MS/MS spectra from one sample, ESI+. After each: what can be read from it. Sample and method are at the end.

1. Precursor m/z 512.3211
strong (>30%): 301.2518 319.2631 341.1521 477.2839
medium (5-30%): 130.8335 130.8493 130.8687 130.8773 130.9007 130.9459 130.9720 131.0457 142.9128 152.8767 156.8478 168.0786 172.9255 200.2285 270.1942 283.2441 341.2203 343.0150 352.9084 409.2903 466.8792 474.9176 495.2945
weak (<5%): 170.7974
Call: Losses from the precursor: NH3 to 495.2945, H2O + NH3 to 477.2839. Main product ions: 477.2839 C27H41O7+, 319.2631 C21H35O2+, 301.2518 C21H33O+. Ion formula probably C27H46NO8+. Confidence 0.88. RT = 9.2 min

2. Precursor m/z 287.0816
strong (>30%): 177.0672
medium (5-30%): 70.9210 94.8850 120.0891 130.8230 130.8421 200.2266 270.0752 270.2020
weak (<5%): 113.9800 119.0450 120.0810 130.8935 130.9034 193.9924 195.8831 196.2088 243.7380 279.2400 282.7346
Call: Ion formula probably C9H21O6P2+. This scan alone may not settle the call. Confidence 0.72. RT = 9.6 min.
Ranked candidates for C9H20O6P2 [M+H]+: CCC1(COP(C)(=O)OC)COP(C)(=O)OC1, p=24% | not listed, p=76%

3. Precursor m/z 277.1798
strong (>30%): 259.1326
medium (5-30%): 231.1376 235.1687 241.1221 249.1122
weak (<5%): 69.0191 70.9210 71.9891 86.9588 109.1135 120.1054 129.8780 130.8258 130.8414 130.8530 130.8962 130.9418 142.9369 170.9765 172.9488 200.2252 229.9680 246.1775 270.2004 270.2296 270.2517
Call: Losses from the precursor: C2H2O to 235.1687, C2H6O to 231.1376. No formula scored well. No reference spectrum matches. RT = 9.6 min

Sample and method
Organism: Homo sapiens
MS platform: LTQ Orbitrap
Sample: time: 0 min; method: positive ionization, DDA, LTQ Orbitrap; treatment: bilberry (Vaccinium myrtillus) supplement; material: urine
Title: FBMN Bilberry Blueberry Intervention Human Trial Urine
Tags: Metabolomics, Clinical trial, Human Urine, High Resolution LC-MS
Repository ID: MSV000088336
